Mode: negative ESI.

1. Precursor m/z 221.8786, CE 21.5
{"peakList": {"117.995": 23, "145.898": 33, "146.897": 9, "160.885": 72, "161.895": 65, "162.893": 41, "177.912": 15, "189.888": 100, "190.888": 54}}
Reads as inorganic or metal-containing ion. Retention 1732 s.

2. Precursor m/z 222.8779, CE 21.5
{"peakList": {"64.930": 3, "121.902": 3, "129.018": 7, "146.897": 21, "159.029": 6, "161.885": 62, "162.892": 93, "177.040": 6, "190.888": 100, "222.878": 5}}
Reads as inorganic or metal-containing ion. Retention 1735 s.

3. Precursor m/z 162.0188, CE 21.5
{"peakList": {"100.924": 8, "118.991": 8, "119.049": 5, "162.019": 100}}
Reads as inorganic or metal-containing ion. A better scan would help confirm this. Retention 1736 s.

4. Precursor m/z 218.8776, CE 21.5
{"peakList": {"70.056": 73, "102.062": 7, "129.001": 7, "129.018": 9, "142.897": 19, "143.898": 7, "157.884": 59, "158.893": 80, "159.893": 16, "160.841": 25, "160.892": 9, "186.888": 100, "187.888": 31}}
Reads as inorganic or metal-containing ion. Retention 1727 s.

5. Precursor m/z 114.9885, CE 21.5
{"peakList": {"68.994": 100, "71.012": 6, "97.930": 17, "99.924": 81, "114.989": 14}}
Reads as inorganic or metal-containing ion. A better scan would help confirm this. The spectrum may be mixed. Retention 1737 s.

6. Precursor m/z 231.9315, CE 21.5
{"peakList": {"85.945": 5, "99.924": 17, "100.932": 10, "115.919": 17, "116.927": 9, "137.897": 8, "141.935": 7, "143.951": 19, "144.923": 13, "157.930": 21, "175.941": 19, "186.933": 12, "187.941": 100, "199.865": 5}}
Reads as inorganic or metal-containing ion. Retention 1728 s.

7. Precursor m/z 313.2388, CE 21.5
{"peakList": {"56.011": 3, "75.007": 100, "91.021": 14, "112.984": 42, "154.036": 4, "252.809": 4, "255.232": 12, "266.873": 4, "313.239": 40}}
Ion C18H33O4-, likely [M-H]- of C18H34O4; structure open. Retention 1737 s.

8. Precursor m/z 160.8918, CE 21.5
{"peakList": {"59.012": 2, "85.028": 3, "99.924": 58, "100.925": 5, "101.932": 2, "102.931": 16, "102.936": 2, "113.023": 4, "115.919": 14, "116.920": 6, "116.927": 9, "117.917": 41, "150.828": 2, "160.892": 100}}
Reads as inorganic or metal-containing ion. The spectrum may be mixed. Retention 1734 s.

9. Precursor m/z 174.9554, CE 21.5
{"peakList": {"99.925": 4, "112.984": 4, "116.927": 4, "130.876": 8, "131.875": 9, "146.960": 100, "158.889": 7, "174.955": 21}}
Reads as inorganic or metal-containing ion. The spectrum may be mixed. Retention 1729 s.

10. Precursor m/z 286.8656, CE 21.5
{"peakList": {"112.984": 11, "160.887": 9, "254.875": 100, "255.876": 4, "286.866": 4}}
Reads as inorganic or metal-containing ion. A better scan would help confirm this. Retention 1735 s.

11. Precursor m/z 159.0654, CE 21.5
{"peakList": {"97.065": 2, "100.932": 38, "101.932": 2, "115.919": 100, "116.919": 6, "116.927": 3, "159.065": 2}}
Reads as inorganic or metal-containing ion. The spectrum may be mixed. Retention 1735 s.

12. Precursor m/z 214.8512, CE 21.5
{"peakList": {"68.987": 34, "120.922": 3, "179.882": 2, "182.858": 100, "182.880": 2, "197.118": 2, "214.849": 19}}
Reads as inorganic or metal-containing ion. A better scan would help confirm this. The spectrum may be mixed. Retention 1737 s.

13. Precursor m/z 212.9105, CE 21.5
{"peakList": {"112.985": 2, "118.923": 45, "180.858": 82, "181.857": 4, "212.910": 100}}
Reads as inorganic or metal-containing ion. Retention 1731 s.

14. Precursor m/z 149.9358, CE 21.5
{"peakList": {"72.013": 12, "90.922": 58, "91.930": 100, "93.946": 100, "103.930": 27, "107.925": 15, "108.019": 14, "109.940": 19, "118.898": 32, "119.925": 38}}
Reads as inorganic or metal-containing ion. Retention 1730 s.

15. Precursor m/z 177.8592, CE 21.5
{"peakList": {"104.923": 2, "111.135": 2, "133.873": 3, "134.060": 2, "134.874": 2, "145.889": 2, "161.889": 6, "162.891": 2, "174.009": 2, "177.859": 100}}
Reads as inorganic or metal-containing ion. Retention 1727 s.

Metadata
Species: Solanum lycopersicum
Instrument: Thermo Q Exactive Plus Orbitrap
Study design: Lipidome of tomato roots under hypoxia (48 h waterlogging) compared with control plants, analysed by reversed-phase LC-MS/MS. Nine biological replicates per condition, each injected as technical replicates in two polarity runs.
Method: C30 reversed phase, negative mode
Extract: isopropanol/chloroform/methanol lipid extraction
Strain: Moneymaker
Material: roots
Treatment: control (no waterlogging)
Study: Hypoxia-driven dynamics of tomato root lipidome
